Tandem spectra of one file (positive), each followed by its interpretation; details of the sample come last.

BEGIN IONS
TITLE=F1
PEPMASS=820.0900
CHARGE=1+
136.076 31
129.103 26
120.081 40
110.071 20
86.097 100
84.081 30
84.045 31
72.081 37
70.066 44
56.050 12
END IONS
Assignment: Fragments with one fitting formula: 136.076 C8H10NO+, 120.081 C8H10N+, 110.071 C5H8N3+, 86.097 C5H12N+, 84.081 C5H10N+, 84.045 C4H6NO+, 72.081 C4H10N+, 70.066 C4H8N+, 56.050 C3H6N+. Often a marker: 136.076 (tyrosine immonium), 120.081 (phenylalanine immonium), 110.071 (histidine immonium); isomers are possible. It comes off at 306 s.

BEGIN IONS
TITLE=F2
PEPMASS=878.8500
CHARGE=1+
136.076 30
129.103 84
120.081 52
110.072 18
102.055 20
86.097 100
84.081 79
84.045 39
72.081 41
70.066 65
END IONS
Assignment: Fragments with one fitting formula: 136.076 C8H10NO+, 120.081 C8H10N+, 110.072 C5H8N3+, 102.055 C4H8NO2+, 86.097 C5H12N+, 84.081 C5H10N+, 84.045 C4H6NO+, 72.081 C4H10N+, 70.066 C4H8N+. Often a marker: 136.076 (tyrosine immonium), 120.081 (phenylalanine immonium), 110.072 (histidine immonium); isomers are possible. It comes off at 277 s.

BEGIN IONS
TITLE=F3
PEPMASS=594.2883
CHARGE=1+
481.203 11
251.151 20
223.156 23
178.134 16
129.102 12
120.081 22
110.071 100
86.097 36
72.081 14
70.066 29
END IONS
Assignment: Fragments with one fitting formula: 120.081 C8H10N+, 110.071 C5H8N3+, 86.097 C5H12N+, 72.081 C4H10N+, 70.066 C4H8N+. Often a marker: 120.081 (phenylalanine immonium), 110.071 (histidine immonium), 86.097 (leucine or isoleucine immonium); isomers are possible. It comes off at 148 s.

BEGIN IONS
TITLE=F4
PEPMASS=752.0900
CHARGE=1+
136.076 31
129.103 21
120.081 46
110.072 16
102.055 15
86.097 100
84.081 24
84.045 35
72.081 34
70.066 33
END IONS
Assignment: Fragments with one fitting formula: 136.076 C8H10NO+, 120.081 C8H10N+, 110.072 C5H8N3+, 102.055 C4H8NO2+, 86.097 C5H12N+, 84.081 C5H10N+, 84.045 C4H6NO+, 72.081 C4H10N+, 70.066 C4H8N+. Often a marker: 136.076 (tyrosine immonium), 120.081 (phenylalanine immonium), 110.072 (histidine immonium); isomers are possible. It comes off at 306 s.

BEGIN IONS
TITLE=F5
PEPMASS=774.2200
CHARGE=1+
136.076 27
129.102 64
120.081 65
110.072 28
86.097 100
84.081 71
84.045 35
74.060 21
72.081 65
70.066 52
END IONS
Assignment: Fragments with one fitting formula: 136.076 C8H10NO+, 120.081 C8H10N+, 110.072 C5H8N3+, 86.097 C5H12N+, 84.081 C5H10N+, 84.045 C4H6NO+, 74.060 C3H8NO+, 72.081 C4H10N+, 70.066 C4H8N+. Often a marker: 136.076 (tyrosine immonium), 120.081 (phenylalanine immonium), 110.072 (histidine immonium); isomers are possible. It comes off at 241 s.

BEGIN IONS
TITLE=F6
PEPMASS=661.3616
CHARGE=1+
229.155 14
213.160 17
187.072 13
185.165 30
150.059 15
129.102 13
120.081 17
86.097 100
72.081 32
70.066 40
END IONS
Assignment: Fragments with one fitting formula: 120.081 C8H10N+, 86.097 C5H12N+, 72.081 C4H10N+, 70.066 C4H8N+. Often a marker: 120.081 (phenylalanine immonium), 86.097 (leucine or isoleucine immonium), 70.066 (proline immonium); isomers are possible. It comes off at 185 s.

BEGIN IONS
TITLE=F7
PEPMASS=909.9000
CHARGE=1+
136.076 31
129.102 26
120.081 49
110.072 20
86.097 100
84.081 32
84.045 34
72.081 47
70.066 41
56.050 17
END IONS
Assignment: Fragments with one fitting formula: 136.076 C8H10NO+, 120.081 C8H10N+, 110.072 C5H8N3+, 86.097 C5H12N+, 84.081 C5H10N+, 84.045 C4H6NO+, 72.081 C4H10N+, 70.066 C4H8N+, 56.050 C3H6N+. Often a marker: 136.076 (tyrosine immonium), 120.081 (phenylalanine immonium), 110.072 (histidine immonium); isomers are possible. It comes off at 295 s.

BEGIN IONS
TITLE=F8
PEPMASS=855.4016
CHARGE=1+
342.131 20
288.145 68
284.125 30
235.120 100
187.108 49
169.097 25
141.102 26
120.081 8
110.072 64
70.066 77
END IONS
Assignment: Fragments with one fitting formula: 141.102 C7H13N2O+, 120.081 C8H10N+, 110.072 C5H8N3+, 70.066 C4H8N+. Often a marker: 110.072 (histidine immonium), 70.066 (proline immonium); isomers are possible. It comes off at 135 s.

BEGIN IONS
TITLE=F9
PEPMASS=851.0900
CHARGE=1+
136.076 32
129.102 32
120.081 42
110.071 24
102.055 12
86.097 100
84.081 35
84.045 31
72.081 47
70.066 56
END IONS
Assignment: Fragments with one fitting formula: 136.076 C8H10NO+, 120.081 C8H10N+, 110.071 C5H8N3+, 102.055 C4H8NO2+, 86.097 C5H12N+, 84.081 C5H10N+, 84.045 C4H6NO+, 72.081 C4H10N+, 70.066 C4H8N+. Often a marker: 136.076 (tyrosine immonium), 120.081 (phenylalanine immonium), 110.071 (histidine immonium); isomers are possible. It comes off at 319 s.

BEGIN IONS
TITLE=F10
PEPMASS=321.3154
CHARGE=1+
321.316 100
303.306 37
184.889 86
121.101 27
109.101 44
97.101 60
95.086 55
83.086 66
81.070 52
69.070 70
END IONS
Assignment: Composition C22H41O+; not identified further. It comes off at 541 s.
Annotated peaks: 321.316: C22H41O+ precursor; 303.306: C22H39+ (loss of H2O); 121.101: C9H13+; 109.101: C8H13+; 97.101: C7H13+; 95.086: C7H11+; 83.086: C6H11+; 81.070: C6H9+; 69.070: C5H9+

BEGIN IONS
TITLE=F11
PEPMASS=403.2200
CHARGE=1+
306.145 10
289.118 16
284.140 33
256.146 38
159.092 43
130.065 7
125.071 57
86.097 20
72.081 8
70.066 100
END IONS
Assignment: Likely formula C17H30N4O7 ([M+H]+, ion C17H31N4O7+). A better scan would help confirm this. It comes off at 115 s.
Annotated peaks: 306.145: C15H20N3O4+ (loss of C2H11NO3); 289.118: C15H17N2O4+; 284.140: C16H18N3O2+; 256.146: C15H18N3O+; 159.092: C10H11N2+; 130.065: C9H8N+; 125.071: C6H9N2O+; 86.097: C5H12N+; 72.081: C4H10N+; 70.066: C4H8N+

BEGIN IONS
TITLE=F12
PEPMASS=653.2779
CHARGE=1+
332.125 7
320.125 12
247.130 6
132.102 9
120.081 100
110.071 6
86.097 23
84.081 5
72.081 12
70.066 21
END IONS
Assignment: Ion formula probably C28H41N6O12+. It comes off at 180 s.
Annotated peaks: 332.125: C16H18N3O5+; 320.125: C15H18N3O5+; 247.130: C10H19N2O5+; 132.102: C6H14NO2+; 120.081: C8H10N+; 110.071: C5H8N3+; 86.097: C5H12N+; 84.081: C5H10N+; 72.081: C4H10N+; 70.066: C4H8N+

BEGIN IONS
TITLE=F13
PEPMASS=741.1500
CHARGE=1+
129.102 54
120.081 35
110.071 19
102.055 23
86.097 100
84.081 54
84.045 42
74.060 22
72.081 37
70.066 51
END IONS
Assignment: Fragments with one fitting formula: 120.081 C8H10N+, 110.071 C5H8N3+, 102.055 C4H8NO2+, 86.097 C5H12N+, 84.081 C5H10N+, 84.045 C4H6NO+, 74.060 C3H8NO+, 72.081 C4H10N+, 70.066 C4H8N+. Often a marker: 120.081 (phenylalanine immonium), 110.071 (histidine immonium), 86.097 (leucine or isoleucine immonium); isomers are possible. It comes off at 245 s.

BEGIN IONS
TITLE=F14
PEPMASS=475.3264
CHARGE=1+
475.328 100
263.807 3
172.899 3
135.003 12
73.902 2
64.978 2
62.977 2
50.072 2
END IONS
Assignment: Composition C24H44N4NaO4+; not identified further. This ion alone may not settle the call. It comes off at 704 s.

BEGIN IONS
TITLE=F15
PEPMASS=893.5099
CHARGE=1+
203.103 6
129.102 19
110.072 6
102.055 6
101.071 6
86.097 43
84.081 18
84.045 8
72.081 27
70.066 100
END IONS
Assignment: Ion formula probably C46H69N8O10+. This ion alone may not settle the call. It comes off at 190 s.
Annotated peaks: 203.103: C8H15N2O4+; 110.072: C5H8N3+; 102.055: C4H8NO2+; 101.071: C4H9N2O+; 86.097: C5H12N+; 84.081: C5H10N+; 84.045: C4H6NO+; 72.081: C4H10N+; 70.066: C4H8N+

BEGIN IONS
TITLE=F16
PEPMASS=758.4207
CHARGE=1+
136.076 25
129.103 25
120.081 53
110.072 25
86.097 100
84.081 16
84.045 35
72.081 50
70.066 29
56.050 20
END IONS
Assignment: Fragments with one fitting formula: 136.076 C8H10NO+, 120.081 C8H10N+, 110.072 C5H8N3+, 86.097 C5H12N+, 84.081 C5H10N+, 84.045 C4H6NO+, 72.081 C4H10N+, 70.066 C4H8N+, 56.050 C3H6N+. Often a marker: 136.076 (tyrosine immonium), 120.081 (phenylalanine immonium), 110.072 (histidine immonium); isomers are possible. Tentative formulas, best first: C44H60N3O6S+, score 0.09. It comes off at 394 s.

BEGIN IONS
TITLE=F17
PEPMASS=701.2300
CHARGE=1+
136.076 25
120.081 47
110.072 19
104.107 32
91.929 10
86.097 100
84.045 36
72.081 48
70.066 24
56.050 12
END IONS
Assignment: Fragments with one fitting formula: 136.076 C8H10NO+, 120.081 C8H10N+, 110.072 C5H8N3+, 104.107 C5H14NO+, 86.097 C5H12N+, 84.045 C4H6NO+, 72.081 C4H10N+, 70.066 C4H8N+, 56.050 C3H6N+. Often a marker: 136.076 (tyrosine immonium), 120.081 (phenylalanine immonium), 110.072 (histidine immonium); isomers are possible. It comes off at 376 s.

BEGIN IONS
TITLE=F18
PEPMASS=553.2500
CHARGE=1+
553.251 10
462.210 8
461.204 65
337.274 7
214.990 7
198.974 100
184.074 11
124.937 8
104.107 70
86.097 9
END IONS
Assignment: Fragments with one fitting formula: 104.107 C5H14NO+, 86.097 C5H12N+. Often a marker: 104.107 (choline); isomers are possible. It comes off at 387 s.

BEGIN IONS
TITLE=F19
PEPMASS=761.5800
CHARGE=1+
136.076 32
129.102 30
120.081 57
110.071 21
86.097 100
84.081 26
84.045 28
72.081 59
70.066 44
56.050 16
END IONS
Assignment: Fragments with one fitting formula: 136.076 C8H10NO+, 120.081 C8H10N+, 110.071 C5H8N3+, 86.097 C5H12N+, 84.081 C5H10N+, 84.045 C4H6NO+, 72.081 C4H10N+, 70.066 C4H8N+, 56.050 C3H6N+. Often a marker: 136.076 (tyrosine immonium), 120.081 (phenylalanine immonium), 110.071 (histidine immonium); isomers are possible. It comes off at 326 s.

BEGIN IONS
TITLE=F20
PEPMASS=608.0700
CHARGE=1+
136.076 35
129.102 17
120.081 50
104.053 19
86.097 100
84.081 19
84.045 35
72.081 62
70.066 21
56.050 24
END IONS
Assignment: Fragments with one fitting formula: 136.076 C8H10NO+, 120.081 C8H10N+, 86.097 C5H12N+, 84.081 C5H10N+, 84.045 C4H6NO+, 72.081 C4H10N+, 70.066 C4H8N+, 56.050 C3H6N+. Often a marker: 136.076 (tyrosine immonium), 120.081 (phenylalanine immonium), 86.097 (leucine or isoleucine immonium); isomers are possible. It comes off at 324 s.

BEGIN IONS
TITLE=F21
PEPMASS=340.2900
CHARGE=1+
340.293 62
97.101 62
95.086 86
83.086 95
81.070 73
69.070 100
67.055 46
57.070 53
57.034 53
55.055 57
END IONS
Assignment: Fragments with one fitting formula: 97.101 C7H13+, 95.086 C7H11+, 83.086 C6H11+, 81.070 C6H9+, 69.070 C5H9+, 67.055 C5H7+, 57.070 C4H9+, 57.034 C3H5O+, 55.055 C4H7+. It comes off at 406 s.

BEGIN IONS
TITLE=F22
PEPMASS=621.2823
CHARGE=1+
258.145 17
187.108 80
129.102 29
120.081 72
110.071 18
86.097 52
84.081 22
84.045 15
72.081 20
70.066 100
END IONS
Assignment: Fragments with one fitting formula: 120.081 C8H10N+, 110.071 C5H8N3+, 86.097 C5H12N+, 84.081 C5H10N+, 84.045 C4H6NO+, 72.081 C4H10N+, 70.066 C4H8N+. Often a marker: 120.081 (phenylalanine immonium), 110.071 (histidine immonium), 86.097 (leucine or isoleucine immonium); isomers are possible. It comes off at 145 s.

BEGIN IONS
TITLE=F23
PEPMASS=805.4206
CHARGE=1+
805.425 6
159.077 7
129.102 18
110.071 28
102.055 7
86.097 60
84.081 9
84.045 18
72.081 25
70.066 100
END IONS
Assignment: Fragments with one fitting formula: 159.077 C6H11N2O3+, 110.071 C5H8N3+, 102.055 C4H8NO2+, 86.097 C5H12N+, 84.081 C5H10N+, 84.045 C4H6NO+, 72.081 C4H10N+, 70.066 C4H8N+. Often a marker: 110.071 (histidine immonium), 86.097 (leucine or isoleucine immonium), 84.045 (glutamate or glutamine fragment); isomers are possible. It comes off at 178 s.

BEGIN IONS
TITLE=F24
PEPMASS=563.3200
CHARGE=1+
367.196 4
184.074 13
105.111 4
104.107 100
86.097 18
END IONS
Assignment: Fragments with one fitting formula: 104.107 C5H14NO+, 86.097 C5H12N+. Often a marker: 104.107 (choline); isomers are possible. It comes off at 365 s.

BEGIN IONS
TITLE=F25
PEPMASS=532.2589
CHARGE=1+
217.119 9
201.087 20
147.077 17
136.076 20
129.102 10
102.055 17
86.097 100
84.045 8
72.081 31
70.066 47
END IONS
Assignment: Fragments with one fitting formula: 147.077 C5H11N2O3+, 136.076 C8H10NO+, 102.055 C4H8NO2+, 86.097 C5H12N+, 84.045 C4H6NO+, 72.081 C4H10N+, 70.066 C4H8N+. Often a marker: 136.076 (tyrosine immonium), 86.097 (leucine or isoleucine immonium), 70.066 (proline immonium); isomers are possible. It comes off at 96 s.

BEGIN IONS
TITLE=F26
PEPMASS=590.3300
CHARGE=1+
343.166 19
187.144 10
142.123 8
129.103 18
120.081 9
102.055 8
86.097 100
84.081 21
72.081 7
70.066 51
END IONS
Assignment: Fragments with one fitting formula: 142.123 C8H16NO+, 120.081 C8H10N+, 102.055 C4H8NO2+, 86.097 C5H12N+, 84.081 C5H10N+, 72.081 C4H10N+, 70.066 C4H8N+. Often a marker: 86.097 (leucine or isoleucine immonium), 84.081 (lysine or pipecolate immonium), 70.066 (proline immonium); isomers are possible. It comes off at 232 s.

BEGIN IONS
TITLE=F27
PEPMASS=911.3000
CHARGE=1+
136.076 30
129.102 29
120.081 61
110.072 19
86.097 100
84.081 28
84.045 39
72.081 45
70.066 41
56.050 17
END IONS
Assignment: Fragments with one fitting formula: 136.076 C8H10NO+, 120.081 C8H10N+, 110.072 C5H8N3+, 86.097 C5H12N+, 84.081 C5H10N+, 84.045 C4H6NO+, 72.081 C4H10N+, 70.066 C4H8N+, 56.050 C3H6N+. Often a marker: 136.076 (tyrosine immonium), 120.081 (phenylalanine immonium), 110.072 (histidine immonium); isomers are possible. It comes off at 324 s.

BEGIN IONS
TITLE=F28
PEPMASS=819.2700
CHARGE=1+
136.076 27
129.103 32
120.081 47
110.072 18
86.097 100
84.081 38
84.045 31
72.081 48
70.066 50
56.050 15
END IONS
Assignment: Fragments with one fitting formula: 136.076 C8H10NO+, 120.081 C8H10N+, 110.072 C5H8N3+, 86.097 C5H12N+, 84.081 C5H10N+, 84.045 C4H6NO+, 72.081 C4H10N+, 70.066 C4H8N+, 56.050 C3H6N+. Often a marker: 136.076 (tyrosine immonium), 120.081 (phenylalanine immonium), 110.072 (histidine immonium); isomers are possible. It comes off at 307 s.

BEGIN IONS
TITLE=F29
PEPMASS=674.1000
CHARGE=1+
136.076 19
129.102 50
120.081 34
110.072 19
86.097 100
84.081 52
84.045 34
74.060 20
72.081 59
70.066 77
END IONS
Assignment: Fragments with one fitting formula: 136.076 C8H10NO+, 120.081 C8H10N+, 110.072 C5H8N3+, 86.097 C5H12N+, 84.081 C5H10N+, 84.045 C4H6NO+, 74.060 C3H8NO+, 72.081 C4H10N+, 70.066 C4H8N+. Often a marker: 136.076 (tyrosine immonium), 120.081 (phenylalanine immonium), 110.072 (histidine immonium); isomers are possible. It comes off at 247 s.

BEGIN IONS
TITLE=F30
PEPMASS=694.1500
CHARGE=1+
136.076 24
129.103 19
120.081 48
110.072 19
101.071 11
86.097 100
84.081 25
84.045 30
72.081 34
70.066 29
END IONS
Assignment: Fragments with one fitting formula: 136.076 C8H10NO+, 120.081 C8H10N+, 110.072 C5H8N3+, 101.071 C4H9N2O+, 86.097 C5H12N+, 84.081 C5H10N+, 84.045 C4H6NO+, 72.081 C4H10N+, 70.066 C4H8N+. Often a marker: 136.076 (tyrosine immonium), 120.081 (phenylalanine immonium), 110.072 (histidine immonium); isomers are possible. It comes off at 302 s.

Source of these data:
Organism: Mus musculus
Acquired on: Q Exactive
Study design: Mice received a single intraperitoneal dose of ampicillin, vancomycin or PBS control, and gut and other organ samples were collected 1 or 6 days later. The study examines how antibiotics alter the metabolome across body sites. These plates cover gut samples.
Extract: methanol-water (1:1)
Method: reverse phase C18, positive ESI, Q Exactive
Material: ileum
Data set: ABX 3D Mouse Plates 1-16
MassIVE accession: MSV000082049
